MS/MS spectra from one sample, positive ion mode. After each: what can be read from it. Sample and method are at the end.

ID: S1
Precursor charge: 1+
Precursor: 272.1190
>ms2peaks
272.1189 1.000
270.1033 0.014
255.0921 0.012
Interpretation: Likely formula C18H13N3 ([M+H]+, ion C18H14N3+). Observed at 10.8 min.

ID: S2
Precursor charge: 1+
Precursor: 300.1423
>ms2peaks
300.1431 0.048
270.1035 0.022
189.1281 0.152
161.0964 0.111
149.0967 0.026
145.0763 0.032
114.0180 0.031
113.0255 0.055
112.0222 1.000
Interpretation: Ranked ion formulas (unconfirmed): C18H22NOS+ 0.87. If right, neutral C18H21NOS, [M+H]+. If C18H22NOS+: main product ions: 189.1281 C13H17O+, 161.0964 C11H13O+, 112.0222 C5H6NS+. Observed at 10.9 min.

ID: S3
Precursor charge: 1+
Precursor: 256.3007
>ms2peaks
256.3006 1.000 (C17H38N+ (precursor))
145.0765 0.011
144.0686 0.011
64.0748 0.005
60.0818 0.020 (C3H10N+)
58.0663 0.005 (C3H8N+)
57.0710 0.005 (C4H9+)
Interpretation: Ion formula C17H38N+; adduct and structure open. Class: Organonitrogen compounds. This scan alone may not settle the call. Observed at 10.9 min.

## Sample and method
Organism: Homo sapiens
MS platform: Q Exactive
This injection: material: cultured cells
Data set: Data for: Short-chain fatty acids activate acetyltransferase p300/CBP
